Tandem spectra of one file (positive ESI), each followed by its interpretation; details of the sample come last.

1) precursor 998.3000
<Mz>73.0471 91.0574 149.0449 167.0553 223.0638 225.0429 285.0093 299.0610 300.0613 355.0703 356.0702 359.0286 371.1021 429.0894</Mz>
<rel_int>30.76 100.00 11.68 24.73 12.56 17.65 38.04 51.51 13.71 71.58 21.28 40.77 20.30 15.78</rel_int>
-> Reads as siloxane background ion. Confidence 0.95. RT = 7.1 min

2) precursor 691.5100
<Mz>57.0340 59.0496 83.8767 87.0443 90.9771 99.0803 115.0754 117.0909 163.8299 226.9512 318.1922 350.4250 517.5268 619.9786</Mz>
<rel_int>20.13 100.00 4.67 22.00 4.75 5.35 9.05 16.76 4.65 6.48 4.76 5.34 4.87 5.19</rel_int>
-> Small ions: 87.0443 C4H7O2+, 59.0496 C3H7O+, 57.0340 C3H5O+. Formula: undetermined. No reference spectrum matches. RT = 7.5 min

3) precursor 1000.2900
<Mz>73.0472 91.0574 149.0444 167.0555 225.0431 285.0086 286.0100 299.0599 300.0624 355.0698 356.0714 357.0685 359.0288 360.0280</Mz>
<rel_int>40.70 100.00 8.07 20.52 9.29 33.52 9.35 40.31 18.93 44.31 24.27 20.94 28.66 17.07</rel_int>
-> Reads as siloxane background ion. Confidence 0.95. RT = 7.5 min

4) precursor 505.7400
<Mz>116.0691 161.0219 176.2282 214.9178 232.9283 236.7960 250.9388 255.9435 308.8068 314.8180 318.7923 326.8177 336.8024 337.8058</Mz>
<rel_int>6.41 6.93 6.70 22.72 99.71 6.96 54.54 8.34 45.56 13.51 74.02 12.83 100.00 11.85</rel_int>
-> Reads as inorganic or metal-containing ion. Confidence 0.80. RT = 7.9 min

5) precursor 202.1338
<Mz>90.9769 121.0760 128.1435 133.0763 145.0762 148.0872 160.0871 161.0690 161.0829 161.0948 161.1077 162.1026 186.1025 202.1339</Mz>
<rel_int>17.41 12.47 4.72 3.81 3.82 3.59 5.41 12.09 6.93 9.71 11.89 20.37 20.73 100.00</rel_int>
<label>"" "C7H9N2+ (C5H7N lost)" "" "C8H9N2+ (C4H7N lost)" "C9H9N2+ (C3H7N lost)" "C8H10N3+ (C4H6 lost)" "C9H10N3+ (C3H6 lost)" "" "" "" "C10H13N2+ (C2H3N lost)" "C9H12N3+ (C3H4 lost)" "C11H12N3+ (CH4 lost)" "precursor"</label>
-> Ion formula probably C12H16N3+. Confidence 0.81. RT = 6.9 min

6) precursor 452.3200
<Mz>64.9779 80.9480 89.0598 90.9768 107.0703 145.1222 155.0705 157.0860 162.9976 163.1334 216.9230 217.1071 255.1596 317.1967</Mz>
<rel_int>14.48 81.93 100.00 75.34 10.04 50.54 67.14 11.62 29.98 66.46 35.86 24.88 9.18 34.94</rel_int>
<label>"" "" "C4H9O2+" "" "C4H11O3+" "C8H17O2+" "C8H11O3+" "C8H13O3+" "" "C8H19O3+" "" "C10H17O5+" "" ""</label>
-> [M+NH4]+ of C22H42O8; probably Bis[2-(2-butoxyethoxy)ethyl] hexandioate, CCCCOCCOCCOC(=O)CCCCC(=O)OCCOCCOCCCC or a near isomer. Confidence 0.85. RT = 6.9 min.
Possible structures for C22H42O8 [M+NH4]+ (probability): Bis[2-(2-butoxyethoxy)ethyl] hexandioate, CCCCOCCOCCOC(=O)CCCCC(=O)OCCOCCOCCCC: 0.33; bis[2-(2-butoxyethoxy)ethyl] 2-propylpropanedioate, CCCCOCCOCCOC(=O)C(CCC)C(=O)OCCOCCOCCCC: 0.04; bis[2-[2-(2-methylpropoxy)ethoxy]ethyl] hexanedioate, CC(C)COCCOCCOC(=O)CCCCC(=O)OCCOCCOCC(C)C: 0.04; bis[2-(2-butoxyethoxy)ethyl] 3-methylpentanedioate, CCCCOCCOCCOC(=O)CC(C)CC(=O)OCCOCCOCCCC: 0.03; other: 0.56

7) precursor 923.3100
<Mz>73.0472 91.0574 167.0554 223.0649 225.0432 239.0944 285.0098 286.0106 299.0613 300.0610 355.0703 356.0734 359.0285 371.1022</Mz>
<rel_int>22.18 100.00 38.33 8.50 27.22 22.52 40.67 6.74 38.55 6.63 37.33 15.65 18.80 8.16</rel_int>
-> Reads as siloxane background ion. Confidence 0.95. RT = 7.2 min

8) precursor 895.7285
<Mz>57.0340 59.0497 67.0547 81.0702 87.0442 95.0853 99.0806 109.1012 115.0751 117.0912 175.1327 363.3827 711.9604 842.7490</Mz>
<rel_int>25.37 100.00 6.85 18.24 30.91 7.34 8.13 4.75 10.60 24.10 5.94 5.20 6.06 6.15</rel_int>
<label>"C3H5O+" "C3H7O+" "C5H7+" "C6H9+" "C4H7O2+" "C7H11+" "C6H11O+" "C8H13+" "C6H11O2+" "C6H13O2+" "C9H19O3+" "" "" ""</label>
-> Ion formula probably C55H100NaO7+. This spectrum alone may not be enough to confirm it. Confidence 0.51. RT = 7.2 min

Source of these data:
Species: Homo sapiens
Mass spectrometer: Q Exactive
Method: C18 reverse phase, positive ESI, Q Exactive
Run type: standard
Extract: ethanol-water (9:1)
Keywords: SEED, untargeted metabolomics, fecal
